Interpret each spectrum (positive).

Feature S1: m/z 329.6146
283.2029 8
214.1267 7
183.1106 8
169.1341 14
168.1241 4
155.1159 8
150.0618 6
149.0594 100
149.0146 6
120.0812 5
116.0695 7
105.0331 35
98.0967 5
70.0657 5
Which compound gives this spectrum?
Small ions: 105.0331 C7H5O+, 70.0657 C4H8N+. Retention time: 3.6 min.

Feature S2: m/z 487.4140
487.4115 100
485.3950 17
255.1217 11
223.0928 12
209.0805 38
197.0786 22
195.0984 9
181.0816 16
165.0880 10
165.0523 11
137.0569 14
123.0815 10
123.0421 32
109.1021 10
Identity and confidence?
Not annotated. Retention time: 9.4 min.

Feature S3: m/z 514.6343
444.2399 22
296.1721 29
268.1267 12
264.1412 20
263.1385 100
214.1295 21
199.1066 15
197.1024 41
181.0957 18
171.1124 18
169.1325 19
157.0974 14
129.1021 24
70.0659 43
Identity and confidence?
Small ions: 157.0974 C7H13N2O2+, 129.1021 C6H13N2O+. Retention time: 3.8 min.

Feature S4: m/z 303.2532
285.2430 9 C17H33O3+
229.2161 13 C14H29O2+
211.2076 25
137.1326 10 C10H17+
123.1157 18
109.1019 50 C8H13+
97.1035 9
96.0904 10
95.0860 100 C7H11+
85.1018 29 C6H13+
83.0881 7
81.0707 40 C6H9+
71.0860 22 C5H11+
67.0552 11 C5H7+
Best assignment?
Tentatively the lipid MG 14:0 (C17H34O4, [M+H]+). Retention time: 7.2 min.

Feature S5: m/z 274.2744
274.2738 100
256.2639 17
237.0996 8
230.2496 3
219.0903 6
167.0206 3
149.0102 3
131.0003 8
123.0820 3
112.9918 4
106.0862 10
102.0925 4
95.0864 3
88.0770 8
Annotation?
The ion is C16H36NO2+. Retention time: 5.2 min.

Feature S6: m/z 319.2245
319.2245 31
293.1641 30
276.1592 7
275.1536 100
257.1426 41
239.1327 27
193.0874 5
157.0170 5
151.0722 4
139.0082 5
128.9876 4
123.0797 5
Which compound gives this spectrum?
The ion is C18H32NaO3+. Another ion of the same compound would help confirm this. Some main peaks are unassigned, so the spectrum may be mixed. Retention time: 6.9 min.

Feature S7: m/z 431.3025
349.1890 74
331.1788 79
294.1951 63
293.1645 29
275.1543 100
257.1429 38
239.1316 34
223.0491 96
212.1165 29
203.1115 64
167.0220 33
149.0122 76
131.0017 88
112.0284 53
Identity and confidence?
No annotation. Retention time: 6.4 min.

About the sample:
Source: Homo sapiens
Instrument: maXis
Clinical group: preterm infant
Method: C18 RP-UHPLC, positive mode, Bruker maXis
Material: milk feed
Title: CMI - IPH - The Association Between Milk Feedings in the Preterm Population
